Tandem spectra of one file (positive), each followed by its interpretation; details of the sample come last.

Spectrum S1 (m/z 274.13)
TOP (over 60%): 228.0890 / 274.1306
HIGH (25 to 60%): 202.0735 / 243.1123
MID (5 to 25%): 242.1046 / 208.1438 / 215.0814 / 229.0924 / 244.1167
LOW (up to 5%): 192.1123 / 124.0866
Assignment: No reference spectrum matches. Formula: undetermined. tR 113 s.

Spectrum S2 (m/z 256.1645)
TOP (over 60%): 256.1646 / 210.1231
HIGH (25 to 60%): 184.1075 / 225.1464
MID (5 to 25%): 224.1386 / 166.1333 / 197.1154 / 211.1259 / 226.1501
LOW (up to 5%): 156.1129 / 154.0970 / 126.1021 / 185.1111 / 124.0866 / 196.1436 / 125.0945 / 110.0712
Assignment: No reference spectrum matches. Formula: undetermined. By mass alone: 156.1129 C7H14N3O+, 154.0970 C7H12N3O+. tR 114 s.

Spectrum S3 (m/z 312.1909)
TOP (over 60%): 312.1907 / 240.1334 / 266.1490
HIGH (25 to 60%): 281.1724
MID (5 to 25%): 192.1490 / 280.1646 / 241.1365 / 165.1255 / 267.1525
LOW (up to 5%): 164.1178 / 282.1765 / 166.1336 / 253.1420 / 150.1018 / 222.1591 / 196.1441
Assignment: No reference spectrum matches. Formula: undetermined. By mass alone: 166.1336 C9H16N3+, 164.1178 C9H14N3+. tR 114 s.

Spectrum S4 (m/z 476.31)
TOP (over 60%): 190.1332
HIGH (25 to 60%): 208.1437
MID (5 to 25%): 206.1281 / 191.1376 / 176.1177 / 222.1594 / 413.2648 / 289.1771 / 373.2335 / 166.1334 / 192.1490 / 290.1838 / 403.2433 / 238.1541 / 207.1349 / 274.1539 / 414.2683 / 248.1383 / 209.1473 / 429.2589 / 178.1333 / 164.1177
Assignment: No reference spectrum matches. Formula: undetermined. By mass alone: 166.1334 C9H16N3+, 164.1177 C9H14N3+. tR 115 s.

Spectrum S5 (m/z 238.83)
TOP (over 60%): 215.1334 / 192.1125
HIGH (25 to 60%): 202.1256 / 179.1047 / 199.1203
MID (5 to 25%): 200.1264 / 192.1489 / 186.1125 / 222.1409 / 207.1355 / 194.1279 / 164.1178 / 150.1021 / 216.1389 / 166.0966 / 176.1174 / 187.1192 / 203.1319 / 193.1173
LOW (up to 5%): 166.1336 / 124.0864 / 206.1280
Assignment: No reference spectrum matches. Formula: undetermined. tR 115 s.

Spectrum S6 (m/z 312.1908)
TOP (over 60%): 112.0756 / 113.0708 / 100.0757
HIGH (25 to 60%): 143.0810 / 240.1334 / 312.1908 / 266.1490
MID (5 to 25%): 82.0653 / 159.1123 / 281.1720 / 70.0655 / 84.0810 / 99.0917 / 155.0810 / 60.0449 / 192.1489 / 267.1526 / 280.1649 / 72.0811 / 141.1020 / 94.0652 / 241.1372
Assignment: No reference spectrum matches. Formula: undetermined. By mass alone: 143.0810 C6H11N2O2+, 113.0708 C5H9N2O+, 100.0757 C5H10NO+, 99.0917 C5H11N2+, 94.0652 C6H8N+, 84.0810 C5H10N+, 82.0653 C5H8N+, 72.0811 C4H10N+, 70.0655 C4H8N+, 60.0449 C2H6NO+. tR 116 s.

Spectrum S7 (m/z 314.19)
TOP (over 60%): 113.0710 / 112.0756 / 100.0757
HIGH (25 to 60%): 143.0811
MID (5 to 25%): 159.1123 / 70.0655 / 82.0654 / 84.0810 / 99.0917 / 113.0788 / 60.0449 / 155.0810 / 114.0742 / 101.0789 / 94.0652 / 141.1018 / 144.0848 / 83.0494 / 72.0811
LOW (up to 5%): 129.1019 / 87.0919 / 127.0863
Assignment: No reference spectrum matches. Formula: undetermined. By mass alone: 143.0811 C6H11N2O2+, 113.0710 C5H9N2O+, 100.0757 C5H10NO+, 99.0917 C5H11N2+, 94.0652 C6H8N+, 84.0810 C5H10N+, 83.0494 C5H7O+, 82.0654 C5H8N+, 72.0811 C4H10N+, 70.0655 C4H8N+, 60.0449 C2H6NO+. tR 116 s.

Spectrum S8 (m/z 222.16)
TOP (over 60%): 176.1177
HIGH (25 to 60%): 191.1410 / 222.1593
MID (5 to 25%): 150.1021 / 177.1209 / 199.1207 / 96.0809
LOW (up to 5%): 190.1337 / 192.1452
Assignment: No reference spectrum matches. Formula: undetermined. By mass alone: 150.1021 C8H12N3+, 96.0809 C6H10N+. tR 116 s.

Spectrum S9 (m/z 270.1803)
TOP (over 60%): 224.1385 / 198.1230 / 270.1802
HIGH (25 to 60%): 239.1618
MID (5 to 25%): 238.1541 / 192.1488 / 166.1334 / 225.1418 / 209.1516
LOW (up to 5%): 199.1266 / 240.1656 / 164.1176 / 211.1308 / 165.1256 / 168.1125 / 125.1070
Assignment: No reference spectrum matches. Formula: undetermined. By mass alone: 166.1334 C9H16N3+. tR 117 s.

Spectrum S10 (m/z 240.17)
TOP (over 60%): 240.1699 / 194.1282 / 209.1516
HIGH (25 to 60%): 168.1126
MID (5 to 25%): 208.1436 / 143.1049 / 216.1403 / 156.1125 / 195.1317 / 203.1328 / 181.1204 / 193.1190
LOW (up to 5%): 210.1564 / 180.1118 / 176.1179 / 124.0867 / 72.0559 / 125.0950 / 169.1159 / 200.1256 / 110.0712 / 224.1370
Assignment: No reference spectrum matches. Formula: undetermined. By mass alone: 168.1126 C8H14N3O+. tR 117 s.

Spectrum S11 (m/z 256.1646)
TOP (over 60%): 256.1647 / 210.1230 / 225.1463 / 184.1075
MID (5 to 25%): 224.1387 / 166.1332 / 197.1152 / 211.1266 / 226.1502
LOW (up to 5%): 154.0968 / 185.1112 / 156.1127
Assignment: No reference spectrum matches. Formula: undetermined. tR 117 s.

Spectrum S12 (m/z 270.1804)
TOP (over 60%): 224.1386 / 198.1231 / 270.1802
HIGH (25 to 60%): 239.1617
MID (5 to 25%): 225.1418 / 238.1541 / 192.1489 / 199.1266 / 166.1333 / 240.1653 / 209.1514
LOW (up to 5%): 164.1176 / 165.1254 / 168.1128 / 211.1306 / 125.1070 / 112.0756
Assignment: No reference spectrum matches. Formula: undetermined. By mass alone: 166.1333 C9H16N3+. tR 117 s.

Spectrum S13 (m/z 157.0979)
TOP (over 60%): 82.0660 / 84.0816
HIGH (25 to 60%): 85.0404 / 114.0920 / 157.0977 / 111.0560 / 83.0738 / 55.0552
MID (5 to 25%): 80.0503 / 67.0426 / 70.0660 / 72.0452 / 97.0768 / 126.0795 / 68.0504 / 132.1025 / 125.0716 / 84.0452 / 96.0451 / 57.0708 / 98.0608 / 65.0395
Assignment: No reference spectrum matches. Formula: undetermined. By mass alone: 125.0716 C6H9N2O+, 114.0920 C6H12NO+, 111.0560 C5H7N2O+, 98.0608 C5H8NO+, 97.0768 C5H9N2+, 96.0451 C5H6NO+, 85.0404 C3H5N2O+, 84.0816 C5H10N+, 84.0452 C4H6NO+, 82.0660 C5H8N+, 80.0503 C5H6N+, 72.0452 C3H6NO+, 70.0660 C4H8N+, 68.0504 C4H6N+. tR 118 s.

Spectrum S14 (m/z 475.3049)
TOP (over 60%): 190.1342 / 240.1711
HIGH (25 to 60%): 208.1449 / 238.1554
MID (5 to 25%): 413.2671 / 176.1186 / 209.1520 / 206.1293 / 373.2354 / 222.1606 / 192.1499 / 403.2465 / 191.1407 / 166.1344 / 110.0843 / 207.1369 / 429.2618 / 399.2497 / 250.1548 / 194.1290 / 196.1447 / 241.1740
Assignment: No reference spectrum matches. Formula: undetermined. tR 119 s.

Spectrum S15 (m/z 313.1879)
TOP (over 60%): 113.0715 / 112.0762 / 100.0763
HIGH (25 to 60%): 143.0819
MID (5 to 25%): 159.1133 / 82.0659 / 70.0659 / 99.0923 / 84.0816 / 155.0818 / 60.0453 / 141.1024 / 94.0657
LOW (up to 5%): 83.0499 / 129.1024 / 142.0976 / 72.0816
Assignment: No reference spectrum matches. Formula: undetermined. By mass alone: 159.1133 C7H15N2O2+, 155.0818 C7H11N2O2+, 143.0819 C6H11N2O2+, 141.1024 C7H13N2O+, 113.0715 C5H9N2O+, 112.0762 C6H10NO+, 100.0763 C5H10NO+, 99.0923 C5H11N2+, 94.0657 C6H8N+, 84.0816 C5H10N+, 82.0659 C5H8N+, 70.0659 C4H8N+, 60.0453 C2H6NO+. tR 119 s.

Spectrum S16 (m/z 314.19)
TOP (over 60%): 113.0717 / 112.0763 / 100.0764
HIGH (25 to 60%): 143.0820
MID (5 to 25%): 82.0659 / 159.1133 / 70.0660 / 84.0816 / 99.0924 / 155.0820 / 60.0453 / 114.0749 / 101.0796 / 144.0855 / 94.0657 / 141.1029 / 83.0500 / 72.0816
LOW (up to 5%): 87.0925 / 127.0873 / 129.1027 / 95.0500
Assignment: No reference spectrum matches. Formula: undetermined. By mass alone: 159.1133 C7H15N2O2+, 155.0820 C7H11N2O2+, 143.0820 C6H11N2O2+, 141.1029 C7H13N2O+, 113.0717 C5H9N2O+, 112.0763 C6H10NO+, 100.0764 C5H10NO+, 99.0924 C5H11N2+, 94.0657 C6H8N+, 84.0816 C5H10N+, 83.0500 C5H7O+, 82.0659 C5H8N+, 72.0816 C4H10N+, 70.0660 C4H8N+. tR 120 s.

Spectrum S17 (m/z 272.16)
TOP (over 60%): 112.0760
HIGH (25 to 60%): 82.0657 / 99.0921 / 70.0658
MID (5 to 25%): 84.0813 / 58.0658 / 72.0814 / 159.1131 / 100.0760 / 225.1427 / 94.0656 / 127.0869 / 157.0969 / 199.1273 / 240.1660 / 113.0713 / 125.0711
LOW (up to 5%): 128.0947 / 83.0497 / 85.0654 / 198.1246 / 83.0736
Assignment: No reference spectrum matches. Formula: undetermined. By mass alone: 159.1131 C7H15N2O2+, 127.0869 C6H11N2O+, 125.0711 C6H9N2O+, 113.0713 C5H9N2O+, 112.0760 C6H10NO+, 100.0760 C5H10NO+, 99.0921 C5H11N2+, 94.0656 C6H8N+, 84.0813 C5H10N+, 82.0657 C5H8N+, 72.0814 C4H10N+, 70.0658 C4H8N+, 58.0658 C3H8N+. tR 120 s.

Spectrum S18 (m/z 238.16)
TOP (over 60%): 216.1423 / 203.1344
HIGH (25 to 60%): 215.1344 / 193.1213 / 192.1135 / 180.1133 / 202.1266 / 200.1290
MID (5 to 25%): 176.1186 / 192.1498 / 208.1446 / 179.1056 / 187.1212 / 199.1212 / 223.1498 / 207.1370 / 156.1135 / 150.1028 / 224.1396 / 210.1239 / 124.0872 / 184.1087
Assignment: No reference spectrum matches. Formula: undetermined. tR 121 s.

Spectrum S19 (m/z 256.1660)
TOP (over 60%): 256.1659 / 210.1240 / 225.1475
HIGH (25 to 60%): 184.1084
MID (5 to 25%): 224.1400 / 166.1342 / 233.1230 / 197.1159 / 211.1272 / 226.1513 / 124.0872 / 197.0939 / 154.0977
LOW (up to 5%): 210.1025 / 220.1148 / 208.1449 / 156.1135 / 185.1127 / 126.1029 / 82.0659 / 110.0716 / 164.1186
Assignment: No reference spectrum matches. Formula: undetermined. By mass alone: 166.1342 C9H16N3+, 154.0977 C7H12N3O+, 124.0872 C6H10N3+. tR 121 s.

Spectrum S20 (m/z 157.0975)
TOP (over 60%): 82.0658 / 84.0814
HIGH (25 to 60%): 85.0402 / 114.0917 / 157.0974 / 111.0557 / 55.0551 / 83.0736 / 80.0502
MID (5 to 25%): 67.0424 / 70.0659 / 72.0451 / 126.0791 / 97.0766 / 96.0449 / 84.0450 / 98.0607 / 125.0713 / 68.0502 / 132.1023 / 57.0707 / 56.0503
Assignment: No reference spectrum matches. Formula: undetermined. By mass alone: 125.0713 C6H9N2O+, 114.0917 C6H12NO+, 111.0557 C5H7N2O+, 98.0607 C5H8NO+, 97.0766 C5H9N2+, 96.0449 C5H6NO+, 85.0402 C3H5N2O+, 84.0814 C5H10N+, 84.0450 C4H6NO+, 82.0658 C5H8N+, 80.0502 C5H6N+, 72.0451 C3H6NO+, 70.0659 C4H8N+, 68.0502 C4H6N+, 57.0707 C4H9+, 56.0503 C3H6N+, 55.0551 C4H7+. tR 122 s.

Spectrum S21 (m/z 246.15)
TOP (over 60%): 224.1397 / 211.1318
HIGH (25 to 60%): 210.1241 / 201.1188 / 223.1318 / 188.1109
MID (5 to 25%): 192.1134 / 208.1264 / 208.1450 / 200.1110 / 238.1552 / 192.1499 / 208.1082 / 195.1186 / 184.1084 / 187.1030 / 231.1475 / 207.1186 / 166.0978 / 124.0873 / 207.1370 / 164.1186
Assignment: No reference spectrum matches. Formula: undetermined. tR 122 s.

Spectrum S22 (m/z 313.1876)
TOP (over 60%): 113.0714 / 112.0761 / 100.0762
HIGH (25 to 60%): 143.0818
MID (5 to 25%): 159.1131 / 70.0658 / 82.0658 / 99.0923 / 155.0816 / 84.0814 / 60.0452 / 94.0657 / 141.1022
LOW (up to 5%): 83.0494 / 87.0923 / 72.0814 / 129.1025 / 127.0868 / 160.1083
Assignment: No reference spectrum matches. Formula: undetermined. By mass alone: 159.1131 C7H15N2O2+, 143.0818 C6H11N2O2+, 113.0714 C5H9N2O+, 112.0761 C6H10NO+, 100.0762 C5H10NO+, 99.0923 C5H11N2+, 94.0657 C6H8N+, 84.0814 C5H10N+, 82.0658 C5H8N+, 70.0658 C4H8N+, 60.0452 C2H6NO+. tR 122 s.

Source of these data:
Species: Euphorbiaceae
Instrument: Q-Exactive Plus
Preparation in this study: Crude EtOAc extracts of plant material; Q-Exactive Plus, data-dependent MS2, positive ionisation mode.
Extract: ethyl acetate
Method: Q-Exactive Plus, ddMS2, positive mode
Material: plant crude extract
Setting: New Caledonia
Title: New Caledonian Euphorbiaceae part1
